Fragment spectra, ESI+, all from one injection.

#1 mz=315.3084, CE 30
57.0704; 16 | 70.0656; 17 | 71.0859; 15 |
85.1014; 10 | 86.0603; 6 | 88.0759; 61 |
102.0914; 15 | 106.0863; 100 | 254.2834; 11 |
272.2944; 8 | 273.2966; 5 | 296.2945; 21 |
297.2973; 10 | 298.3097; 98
Likely formula C19H39NO2 ([M+H]+, ion C19H40NO2+). What was isolated is the M+1 isotope of that ion. tR 13.2 min.

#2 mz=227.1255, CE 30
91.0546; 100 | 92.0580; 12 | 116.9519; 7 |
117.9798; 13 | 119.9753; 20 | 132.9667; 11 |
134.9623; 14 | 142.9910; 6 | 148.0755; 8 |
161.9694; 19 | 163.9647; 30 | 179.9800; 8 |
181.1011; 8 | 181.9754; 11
Best ion formula, uncertain: C15H16NO+. What was isolated is the M+1 isotope of that ion. tR 13.2 min.

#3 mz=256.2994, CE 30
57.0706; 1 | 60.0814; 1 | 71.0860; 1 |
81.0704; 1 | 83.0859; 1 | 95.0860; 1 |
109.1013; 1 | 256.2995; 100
Composition C17H38N+; not identified further. A better scan would help confirm this. tR 13.2 min.
Assigned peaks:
- 57.0706 C4H9+ loss of C13H29N
- 60.0814 C3H10N+ loss of C14H28
- 71.0860 C5H11+ loss of C12H27N
- 83.0859 C6H11+ loss of C11H27N
- 256.2995 precursor

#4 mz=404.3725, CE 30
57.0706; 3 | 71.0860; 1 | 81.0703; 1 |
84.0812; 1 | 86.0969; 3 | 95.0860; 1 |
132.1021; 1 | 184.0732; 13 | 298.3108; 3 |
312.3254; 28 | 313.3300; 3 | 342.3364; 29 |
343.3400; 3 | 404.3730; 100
Fragments with one fitting formula: 86.0969 C5H12N+, 84.0812 C5H10N+, 57.0706 C4H9+. tR 13.2 min.

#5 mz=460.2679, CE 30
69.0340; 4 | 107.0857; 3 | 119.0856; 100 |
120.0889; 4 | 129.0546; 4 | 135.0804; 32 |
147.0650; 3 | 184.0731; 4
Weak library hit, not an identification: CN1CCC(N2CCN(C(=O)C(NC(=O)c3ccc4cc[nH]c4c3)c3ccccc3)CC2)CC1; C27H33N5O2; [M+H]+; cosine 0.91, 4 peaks. Ranked ion formulas (unconfirmed): C26H38NO6+ (88% of fragment height). Under C26H38NO6+: fragments: 135.0804 C9H11O+, 129.0546 C6H9O3+, 119.0856 C9H11+, 69.0340 C4H5O+. tR 13.3 min.

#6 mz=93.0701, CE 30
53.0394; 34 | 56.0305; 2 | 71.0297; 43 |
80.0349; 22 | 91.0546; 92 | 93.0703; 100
Best ion formula, uncertain: C7H9+. May be an in-source fragment. The spectrum may be mixed. tR 13.3 min.

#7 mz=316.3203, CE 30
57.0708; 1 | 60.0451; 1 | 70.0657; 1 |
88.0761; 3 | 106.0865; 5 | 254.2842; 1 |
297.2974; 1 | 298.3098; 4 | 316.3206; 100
[M+H]+ of C19H41NO2; a weak lead is 2-[2-hydroxyethyl(pentadecyl)amino]ethanol, CCCCCCCCCCCCCCCN(CCO)CCO or something close to it. tR 13.3 min.
Assigned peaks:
- 57.0708 C4H9+
- 60.0451 C2H6NO+
- 70.0657 C4H8N+
- 88.0761 C4H10NO+
- 106.0865 C4H12NO2+
- 254.2842 C17H36N+ loss of C2H6O2
- 298.3098 C19H40NO+ loss of H2O
- 316.3206 precursor
Ranked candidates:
- 2-[2-hydroxyethyl(pentadecyl)amino]ethanol, CCCCCCCCCCCCCCCN(CCO)CCO as [M+H]+ 0.53
- FA 19:0, CCCCCCCCCCCCCCCCCCC(=O)O as [M+NH4]+ 0.04
- not listed 0.43

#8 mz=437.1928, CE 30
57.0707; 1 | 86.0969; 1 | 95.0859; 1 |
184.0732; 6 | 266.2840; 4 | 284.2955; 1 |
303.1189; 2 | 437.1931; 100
Fragments with one fitting formula: 95.0859 C7H11+, 86.0969 C5H12N+. tR 13.3 min.

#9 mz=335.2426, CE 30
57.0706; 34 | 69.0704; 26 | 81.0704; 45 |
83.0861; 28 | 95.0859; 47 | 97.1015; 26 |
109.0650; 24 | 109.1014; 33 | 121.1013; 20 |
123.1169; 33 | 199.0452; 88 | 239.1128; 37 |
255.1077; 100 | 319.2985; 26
Fragments with one fitting formula: 123.1169 C9H15+, 121.1013 C9H13+, 109.1014 C8H13+, 109.0650 C7H9O+, 97.1015 C7H13+, 95.0859 C7H11+, 83.0861 C6H11+, 81.0704 C6H9+, 69.0704 C5H9+, 57.0706 C4H9+. tR 13.3 min.

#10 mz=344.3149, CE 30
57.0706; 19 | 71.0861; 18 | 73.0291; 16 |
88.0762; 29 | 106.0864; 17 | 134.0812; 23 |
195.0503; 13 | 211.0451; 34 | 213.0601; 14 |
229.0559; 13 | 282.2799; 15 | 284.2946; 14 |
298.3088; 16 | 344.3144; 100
Neutral losses: C2H4O2 to 284.2946. Fragments with one fitting formula: 134.0812 C5H12NO3+, 106.0864 C4H12NO2+, 88.0762 C4H10NO+, 73.0291 C3H5O2+, 71.0861 C5H11+, 57.0706 C4H9+. tR 13.3 min.

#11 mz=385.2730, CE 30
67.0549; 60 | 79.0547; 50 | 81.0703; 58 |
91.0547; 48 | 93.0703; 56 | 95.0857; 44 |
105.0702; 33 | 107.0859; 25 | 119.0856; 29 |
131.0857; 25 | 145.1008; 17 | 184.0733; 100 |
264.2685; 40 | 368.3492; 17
Fragments with one fitting formula: 145.1008 C11H13+, 131.0857 C10H11+, 119.0856 C9H11+, 107.0859 C8H11+, 105.0702 C8H9+, 95.0857 C7H11+, 93.0703 C7H9+, 91.0547 C7H7+, 81.0703 C6H9+, 79.0547 C6H7+, 67.0549 C5H7+. tR 13.3 min.

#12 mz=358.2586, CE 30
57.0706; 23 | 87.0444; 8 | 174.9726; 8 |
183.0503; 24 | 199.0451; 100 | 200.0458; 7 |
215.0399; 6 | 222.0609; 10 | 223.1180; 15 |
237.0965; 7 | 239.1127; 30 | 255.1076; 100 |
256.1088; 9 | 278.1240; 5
Fragments with one fitting formula: 87.0444 C4H7O2+, 57.0706 C4H9+. tR 13.3 min.

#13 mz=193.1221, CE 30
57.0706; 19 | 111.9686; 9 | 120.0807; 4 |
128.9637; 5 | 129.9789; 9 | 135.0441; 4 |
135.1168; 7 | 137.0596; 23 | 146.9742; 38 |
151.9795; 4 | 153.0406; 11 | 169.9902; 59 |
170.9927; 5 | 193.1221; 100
Likely formula C12H16O2 ([M+H]+, ion C12H17O2+). The spectrum may be mixed. tR 13.3 min.

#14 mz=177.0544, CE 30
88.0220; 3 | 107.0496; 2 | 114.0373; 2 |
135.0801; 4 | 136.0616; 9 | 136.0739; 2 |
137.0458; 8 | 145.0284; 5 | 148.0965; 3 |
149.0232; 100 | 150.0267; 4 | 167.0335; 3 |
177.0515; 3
[M+H-H2O]+ of C10H10O4; best candidate, uncertain: Monoethyl phthalate, CCOC(=O)c1ccccc1C(=O)O. A better scan would help confirm this. tR 13.3 min.
Assigned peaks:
- 145.0284 C9H5O2+ loss of CH4O
- 149.0232 C8H5O3+ loss of C2H4
Ranked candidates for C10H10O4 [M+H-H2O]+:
- Monoethyl phthalate, CCOC(=O)c1ccccc1C(=O)O 0.59
- not listed 0.41

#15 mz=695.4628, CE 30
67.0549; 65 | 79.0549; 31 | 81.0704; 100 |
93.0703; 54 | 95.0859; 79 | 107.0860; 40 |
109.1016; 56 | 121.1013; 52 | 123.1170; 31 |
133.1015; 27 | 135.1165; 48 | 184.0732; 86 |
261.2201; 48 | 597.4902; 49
Ranked ion formulas (unconfirmed): C39H68O8P+ (91% of fragment height); C37H69NaO8P+ (91% of fragment height); C44H64NaO5+ (91% of fragment height). Top candidate: [M+H]+ of C39H67O8P. Under C39H68O8P+: peaks explained: 597.4902 C39H65O4+, 135.1165 C10H15+, 133.1015 C10H13+, 123.1170 C9H15+, 121.1013 C9H13+, 109.1016 C8H13+, 107.0860 C8H11+, 95.0859 C7H11+, 93.0703 C7H9+, 81.0704 C6H9+, 79.0549 C6H7+, 67.0549 C5H7+. tR 13.3 min.

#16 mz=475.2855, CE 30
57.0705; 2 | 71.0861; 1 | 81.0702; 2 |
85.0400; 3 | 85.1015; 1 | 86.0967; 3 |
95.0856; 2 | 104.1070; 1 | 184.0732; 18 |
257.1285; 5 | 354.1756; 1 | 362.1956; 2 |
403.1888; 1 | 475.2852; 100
Fragments with one fitting formula: 104.1070 C5H14NO+, 95.0856 C7H11+, 86.0967 C5H12N+, 85.1015 C6H13+, 85.0400 C3H5N2O+, 81.0702 C6H9+, 71.0861 C5H11+, 57.0705 C4H9+. tR 13.3 min.

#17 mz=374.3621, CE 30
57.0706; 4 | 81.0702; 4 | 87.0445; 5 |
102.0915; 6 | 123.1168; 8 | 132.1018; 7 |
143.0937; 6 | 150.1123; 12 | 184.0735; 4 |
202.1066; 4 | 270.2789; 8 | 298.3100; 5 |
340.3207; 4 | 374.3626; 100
Ranked ion formulas (unconfirmed): C22H48NO3+ (75% of fragment height). Under C22H48NO3+: fragment formulas: 340.3207 C21H42NO2+, 298.3100 C19H40NO+, 270.2789 C17H36NO+, 150.1123 C6H16NO3+, 132.1018 C6H14NO2+, 123.1168 C9H15+, 102.0915 C5H12NO+, 87.0445 C4H7O2+, 81.0702 C6H9+, 57.0706 C4H9+. tR 13.3 min.

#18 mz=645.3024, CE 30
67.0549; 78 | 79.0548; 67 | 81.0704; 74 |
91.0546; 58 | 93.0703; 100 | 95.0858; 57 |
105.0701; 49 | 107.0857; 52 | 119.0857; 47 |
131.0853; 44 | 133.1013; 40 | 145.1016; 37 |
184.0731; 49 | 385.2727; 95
Fragments with one fitting formula: 145.1016 C11H13+, 133.1013 C10H13+, 131.0853 C10H11+, 119.0857 C9H11+, 107.0857 C8H11+, 105.0701 C8H9+, 95.0858 C7H11+, 93.0703 C7H9+, 91.0546 C7H7+, 81.0704 C6H9+, 79.0548 C6H7+, 67.0549 C5H7+. tR 13.3 min.

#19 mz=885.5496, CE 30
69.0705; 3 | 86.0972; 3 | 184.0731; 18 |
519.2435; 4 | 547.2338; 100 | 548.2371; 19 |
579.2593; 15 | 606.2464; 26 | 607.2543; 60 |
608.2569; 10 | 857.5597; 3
[M+H]+ of C55H72N4O6; a weak lead is Pheophytin-b, C=Cc1c(C)c2cc3nc(c4c5[nH]c(cc6nc(cc1[nH]2)C(C=O)=C6CC)c(C)c5C(=O)C4C(=O)OC)C(CCC(=O)OCC=C(C)CCCC(C)CCCC(C)CCCC(C)C)C3C or something close to it. Class: Tetrapyrroles and derivatives. tR 13.3 min.
Assigned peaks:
- 184.0731 C9H12O4+•
- 547.2338 C33H31N4O4+
- 579.2593 C34H35N4O5+
- 606.2464 C35H34N4O6+•
- 607.2543 C35H35N4O6+
Ranked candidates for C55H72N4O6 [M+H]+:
- Pheophytin-b, C=Cc1c(C)c2cc3nc(c4c5[nH]c(cc6nc(cc1[nH]2)C(C=O)=C6CC)c(C)c5C(=O)C4C(=O)OC)C(CCC(=O)OCC=C(C)CCCC(C)CCCC(C)CCCC(C)C)C3C 0.65
- not listed 0.35

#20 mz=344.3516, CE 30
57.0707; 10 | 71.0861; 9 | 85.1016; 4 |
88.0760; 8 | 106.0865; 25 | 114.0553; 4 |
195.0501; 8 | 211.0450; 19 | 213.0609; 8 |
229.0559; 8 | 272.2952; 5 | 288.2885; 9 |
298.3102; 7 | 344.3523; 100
Best ion formula, uncertain: C21H46NO2+. The spectrum may be mixed. tR 13.3 min.
Assigned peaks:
- 57.0707 C4H9+
- 71.0861 C5H11+
- 85.1016 C6H13+
- 272.2952 C17H38NO+ loss of C4H8O
- 298.3102 C19H40NO+ loss of C2H6O
- 344.3523 precursor

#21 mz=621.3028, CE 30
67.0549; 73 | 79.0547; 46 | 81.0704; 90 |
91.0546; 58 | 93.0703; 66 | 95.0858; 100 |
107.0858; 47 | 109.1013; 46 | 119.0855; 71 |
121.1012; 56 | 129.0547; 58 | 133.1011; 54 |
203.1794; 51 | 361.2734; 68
Ranked ion formulas (unconfirmed): C29H50O12P+ (100% of fragment height); C36H45O9+ (100% of fragment height). Top candidate: [M+H]+ of C29H49O12P. Under C29H50O12P+: fragment formulas: 361.2734 C23H37O3+, 203.1794 C15H23+, 133.1011 C10H13+, 129.0547 C6H9O3+, 121.1012 C9H13+, 119.0855 C9H11+, 109.1013 C8H13+, 107.0858 C8H11+, 95.0858 C7H11+, 93.0703 C7H9+, 91.0546 C7H7+, 81.0704 C6H9+, 79.0547 C6H7+, 67.0549 C5H7+. tR 13.4 min.

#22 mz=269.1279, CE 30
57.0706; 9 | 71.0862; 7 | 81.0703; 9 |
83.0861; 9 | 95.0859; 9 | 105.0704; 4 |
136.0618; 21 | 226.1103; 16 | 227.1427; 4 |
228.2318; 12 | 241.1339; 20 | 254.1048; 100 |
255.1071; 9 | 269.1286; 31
Likely formula C16H16N2O2 ([M+H]+, ion C16H17N2O2+). tR 13.4 min.
Assigned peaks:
- 57.0706 C4H9+
- 71.0862 C5H11+ loss of C11H6N2O2
- 81.0703 C6H9+ loss of C10H8N2O2
- 83.0861 C6H11+ loss of C10H6N2O2
- 95.0859 C7H11+ loss of C9H6N2O2
- 226.1103 C14H14N2O+•
- 241.1339 C15H17N2O+ loss of CO
- 254.1048 C15H14N2O2+•
- 269.1286 precursor

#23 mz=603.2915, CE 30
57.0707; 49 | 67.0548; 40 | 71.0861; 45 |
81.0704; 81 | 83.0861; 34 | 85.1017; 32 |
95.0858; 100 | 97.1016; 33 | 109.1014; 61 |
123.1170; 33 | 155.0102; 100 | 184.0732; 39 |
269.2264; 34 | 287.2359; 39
Fragments with one fitting formula: 123.1170 C9H15+, 109.1014 C8H13+, 97.1016 C7H13+, 95.0858 C7H11+, 85.1017 C6H13+, 83.0861 C6H11+, 81.0704 C6H9+, 71.0861 C5H11+, 67.0548 C5H7+. tR 13.4 min.

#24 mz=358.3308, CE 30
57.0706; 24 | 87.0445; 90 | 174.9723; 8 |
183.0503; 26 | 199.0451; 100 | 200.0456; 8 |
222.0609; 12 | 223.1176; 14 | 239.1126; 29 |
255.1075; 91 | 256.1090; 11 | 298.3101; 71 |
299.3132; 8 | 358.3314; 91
Best ion formula, uncertain: C21H44NO3+. Some main peaks are unassigned, so the spectrum may be mixed. tR 13.4 min.

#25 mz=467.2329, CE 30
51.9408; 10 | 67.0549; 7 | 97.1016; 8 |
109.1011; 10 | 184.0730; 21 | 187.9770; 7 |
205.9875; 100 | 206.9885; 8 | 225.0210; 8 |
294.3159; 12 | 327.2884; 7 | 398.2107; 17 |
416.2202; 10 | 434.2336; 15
Fragments with one fitting formula: 109.1011 C8H13+, 97.1016 C7H13+, 67.0549 C5H7+. tR 13.4 min.

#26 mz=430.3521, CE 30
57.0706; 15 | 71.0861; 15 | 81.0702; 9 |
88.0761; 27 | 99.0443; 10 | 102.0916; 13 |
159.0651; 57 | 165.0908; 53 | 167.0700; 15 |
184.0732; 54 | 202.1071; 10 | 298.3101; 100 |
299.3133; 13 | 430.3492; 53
Neutral losses: C5H8O4 to 298.3101. Fragments with one fitting formula: 102.0916 C5H12NO+, 99.0443 C5H7O2+, 88.0761 C4H10NO+, 81.0702 C6H9+, 71.0861 C5H11+, 57.0706 C4H9+. tR 13.4 min.

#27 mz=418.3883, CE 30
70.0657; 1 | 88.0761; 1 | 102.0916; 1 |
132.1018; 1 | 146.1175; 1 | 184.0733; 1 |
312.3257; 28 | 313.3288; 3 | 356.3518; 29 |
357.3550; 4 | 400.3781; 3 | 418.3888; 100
[M+H]+ of C24H51NO4; a weak lead is CCCCCCCCCCCCCCCCN(CCOCCO)CCOCCO or something close to it. tR 13.4 min.
Assigned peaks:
- 88.0761 C4H10NO+
- 312.3257 C20H42NO+ loss of C4H10O3
- 356.3518 C22H46NO2+ loss of C2H6O2
- 400.3781 C24H50NO3+ loss of H2O
- 418.3888 precursor
Ranked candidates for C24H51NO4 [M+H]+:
- CCCCCCCCCCCCCCCCN(CCOCCO)CCOCCO 0.66
- not listed 0.34

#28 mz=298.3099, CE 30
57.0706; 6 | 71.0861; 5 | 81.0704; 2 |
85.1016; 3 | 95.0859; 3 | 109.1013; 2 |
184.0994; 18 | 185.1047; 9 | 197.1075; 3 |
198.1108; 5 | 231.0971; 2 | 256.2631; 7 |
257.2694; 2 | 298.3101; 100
Best ion formula, uncertain: C19H40NO+. A better scan would help confirm this. tR 13.4 min.

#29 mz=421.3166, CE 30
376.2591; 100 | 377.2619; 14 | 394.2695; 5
Best ion formula, uncertain: C23H41N4O3+. tR 13.4 min.
Assigned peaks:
- 376.2591 C21H34N3O3+ loss of C2H7N

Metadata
Species: Mus musculus
Acquired on: Thermo Q Exactive Orbitrap
Sample: treatment: sham surgery; time: day 21 after surgery; strain: C57BL/6; material: kidney; method: positive mode
Dataset: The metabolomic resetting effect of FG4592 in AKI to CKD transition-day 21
